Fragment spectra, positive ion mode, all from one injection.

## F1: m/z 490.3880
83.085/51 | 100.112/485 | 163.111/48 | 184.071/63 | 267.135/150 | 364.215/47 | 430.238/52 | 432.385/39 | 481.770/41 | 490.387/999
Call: Ion formula probably C30H52NO4+. (p = 0.68). RT 2.8 min.
Annotated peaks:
- 490.387 = precursor
- 432.385 = C28H50NO2+ loss of C2H2O2
- 163.111 = C11H15O+
- 100.112 = C6H14N+
- 83.085 = C6H11+

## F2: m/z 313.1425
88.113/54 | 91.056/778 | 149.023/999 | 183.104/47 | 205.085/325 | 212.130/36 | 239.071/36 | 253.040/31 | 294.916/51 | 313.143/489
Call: Ion formula probably C19H21O4+. This spectrum alone may not be enough to confirm it. (p = 0.63). RT 18.0 min.
Annotated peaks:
- 313.143 = precursor
- 205.085 = C12H13O3+
- 149.023 = C8H5O3+
Candidates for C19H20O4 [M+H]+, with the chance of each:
- 0.48 Benzyl butyl phthalate, CCCCOC(=O)c1ccccc1C(=O)OCc1ccccc1
- 0.52 something else

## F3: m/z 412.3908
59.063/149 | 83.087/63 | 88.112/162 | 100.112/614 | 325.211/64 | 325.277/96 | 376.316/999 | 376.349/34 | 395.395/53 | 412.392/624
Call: Small ions: 100.112 C6H14N+, 88.112 C5H14N+, 83.087 C6H11+. RT 2.4 min.

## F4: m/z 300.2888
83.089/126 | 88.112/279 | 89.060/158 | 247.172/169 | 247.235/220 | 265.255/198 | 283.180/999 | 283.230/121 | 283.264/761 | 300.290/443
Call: Ion C18H38NO2+, likely [M+H]+ of C18H37NO2; structure open. RT 3.4 min.

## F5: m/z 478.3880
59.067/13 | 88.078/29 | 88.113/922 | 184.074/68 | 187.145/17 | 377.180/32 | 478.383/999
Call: Candidate ion formulas, none certain: C29H52NO4+, score 0.65. Assuming C29H52NO4+: fragment formulas: 184.074 C12H10NO+, 88.113 C5H14N+. RT 2.6 min.

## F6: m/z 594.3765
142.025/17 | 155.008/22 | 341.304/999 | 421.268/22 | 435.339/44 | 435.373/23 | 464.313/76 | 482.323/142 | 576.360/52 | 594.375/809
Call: Ion formula probably C29H57NO9P+. (p = 0.53). RT 2.8 min.
Annotated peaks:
- 594.375 = precursor
- 482.323 = C23H49NO7P+
- 464.313 = C23H47NO6P+
- 341.304 = C21H41O3+

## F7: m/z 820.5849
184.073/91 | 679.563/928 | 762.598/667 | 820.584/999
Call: Ion formula probably C47H83NO8P+. RT 7.5 min.

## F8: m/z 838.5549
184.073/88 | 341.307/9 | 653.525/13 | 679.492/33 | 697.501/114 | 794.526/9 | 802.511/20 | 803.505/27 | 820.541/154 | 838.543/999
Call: Ion formula probably C46H81NO10P+. A better scan would help confirm this. (p = 0.76). RT 3.5 min.
Annotated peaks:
- 802.511 = C46H75O9P+•
- 653.525 = C39H74O5P+
- 184.073 = C5H15NO4P+

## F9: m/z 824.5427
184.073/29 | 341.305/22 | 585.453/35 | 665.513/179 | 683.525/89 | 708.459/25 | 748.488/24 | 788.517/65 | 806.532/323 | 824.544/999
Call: Ion formula probably C45H79NO10P+. Class: Glycerophospholipids. (p = 0.76). RT 4.7 min.
Annotated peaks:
- 824.544 = precursor
- 806.532 = C45H77NO9P+ loss of H2O
- 788.517 = C45H75NO8P+ loss of 2 H2O
- 748.488 = C42H71NO8P+ loss of C3H8O2
- 708.459 = C39H67NO8P+
- 683.525 = C43H71O6+
- 341.305 = C21H41O3+
- 184.073 = C5H15NO4P+

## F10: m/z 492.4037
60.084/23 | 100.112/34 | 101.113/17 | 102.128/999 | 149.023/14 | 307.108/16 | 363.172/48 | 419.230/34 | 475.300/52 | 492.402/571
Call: Ion formula probably C30H54NO4+. A better scan would help confirm this. (p = 0.76). RT 3.6 min.

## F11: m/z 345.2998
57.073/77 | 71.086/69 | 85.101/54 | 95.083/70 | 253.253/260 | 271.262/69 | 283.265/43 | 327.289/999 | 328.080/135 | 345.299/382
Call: Tentatively the lipid MG 17:0 (C20H40O4, [M+H]+). (p = 0.62). RT 3.1 min.
Annotated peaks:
- 345.299 = precursor
- 327.289 = C20H39O3+ loss of H2O
- 283.265 = C18H35O2+ loss of C2H6O2
- 271.262 = C17H35O2+ loss of C3H6O2
- 253.253 = C17H33O+ loss of C3H8O3
- 85.101 = C6H13+
- 71.086 = C5H11+

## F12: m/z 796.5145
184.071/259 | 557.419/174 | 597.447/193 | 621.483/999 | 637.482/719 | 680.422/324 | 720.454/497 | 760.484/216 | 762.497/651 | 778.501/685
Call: Ion formula probably C43H75NO10P+. (p = 0.64). RT 4.5 min.
Annotated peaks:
- 778.501 = C43H73NO9P+ loss of H2O
- 720.454 = C40H67NO8P+ loss of C3H8O2
- 680.422 = C41H61O6P+•

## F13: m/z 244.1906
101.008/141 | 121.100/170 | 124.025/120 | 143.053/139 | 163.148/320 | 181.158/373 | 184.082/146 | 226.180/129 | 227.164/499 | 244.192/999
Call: Ion formula probably C13H26NO3+. A better scan would help confirm this. RT 3.3 min.

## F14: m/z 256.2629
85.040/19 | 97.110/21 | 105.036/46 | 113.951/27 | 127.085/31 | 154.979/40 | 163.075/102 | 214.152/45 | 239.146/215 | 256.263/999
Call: Ion formula probably C16H34NO+. RT 2.3 min.

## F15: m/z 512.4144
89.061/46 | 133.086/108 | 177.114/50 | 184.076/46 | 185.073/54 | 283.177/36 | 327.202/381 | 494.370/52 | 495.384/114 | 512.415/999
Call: Ion formula probably C26H58NO8+. A better scan would help confirm this. (p = 0.72). RT 2.3 min.
Annotated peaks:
- 512.415 = precursor
- 327.202 = C14H31O8+
- 283.177 = C12H27O7+
- 177.114 = C11H15NO+•
- 133.086 = C6H13O3+
Candidates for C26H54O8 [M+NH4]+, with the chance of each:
- 0.23 Dodecylheptaglycol, CCCCCCCCCCCCOCCOCCOCCOCCOCCOCCOCCO
- 0.03 CCCCCCCC(CCCC)OCCOCCOCCOCCOCCOCCOCCO
- 0.74 something else

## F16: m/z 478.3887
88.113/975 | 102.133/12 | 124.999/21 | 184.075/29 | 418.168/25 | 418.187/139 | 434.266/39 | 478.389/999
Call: Ion formula probably C29H52NO4+. (p = 0.69). RT 2.4 min.
Annotated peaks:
- 478.389 = precursor
- 88.113 = C5H14N+

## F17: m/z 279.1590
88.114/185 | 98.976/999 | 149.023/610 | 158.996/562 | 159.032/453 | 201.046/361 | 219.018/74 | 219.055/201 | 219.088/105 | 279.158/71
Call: Likely calcium adduct ion: CaC10H27N2O4+. (p = 0.73). RT 3.7 min.

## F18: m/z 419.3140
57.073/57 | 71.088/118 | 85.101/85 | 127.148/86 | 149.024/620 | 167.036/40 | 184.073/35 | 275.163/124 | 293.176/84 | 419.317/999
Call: Likely Diisononyl phthalate, CC(C)CCCCCCOC(=O)c1ccccc1C(=O)OCCCCCCC(C)C or a close isomer (C26H42O4, [M+H]+). (p = 0.76). RT 4.5 min.
Annotated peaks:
- 419.317 = precursor
- 293.176 = C17H25O4+
- 275.163 = C17H23O3+
- 149.024 = C8H5O3+
- 127.148 = C9H19+
- 85.101 = C6H13+
Candidates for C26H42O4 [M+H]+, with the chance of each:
- 0.76 Diisononyl phthalate, CC(C)CCCCCCOC(=O)c1ccccc1C(=O)OCCCCCCC(C)C
- 0.08 Bis(3,5,5-trimethylhexyl) phthalate, CC(CCOC(=O)c1ccccc1C(=O)OCCC(C)CC(C)(C)C)CC(C)(C)C
- 0.16 something else

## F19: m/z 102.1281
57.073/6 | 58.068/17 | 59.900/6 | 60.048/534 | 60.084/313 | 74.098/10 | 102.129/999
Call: Ion formula probably C6H16N+. RT 2.8 min.

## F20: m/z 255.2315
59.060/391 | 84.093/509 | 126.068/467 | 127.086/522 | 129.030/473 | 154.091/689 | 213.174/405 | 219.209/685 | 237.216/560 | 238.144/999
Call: Ion formula probably C16H31O2+. RT 2.4 min.

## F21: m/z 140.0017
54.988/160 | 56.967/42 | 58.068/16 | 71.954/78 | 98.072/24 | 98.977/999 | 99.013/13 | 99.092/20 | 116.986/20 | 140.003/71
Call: Likely inorganic or metal-containing ion. (p = 0.80). RT 18.3 min.

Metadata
Species: Mus musculus
Study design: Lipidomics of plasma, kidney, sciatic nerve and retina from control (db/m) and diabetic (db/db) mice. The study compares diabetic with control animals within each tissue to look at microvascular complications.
Sample: genotype: db/db; health: diabetic; material: retina; enos background: +/+
Title: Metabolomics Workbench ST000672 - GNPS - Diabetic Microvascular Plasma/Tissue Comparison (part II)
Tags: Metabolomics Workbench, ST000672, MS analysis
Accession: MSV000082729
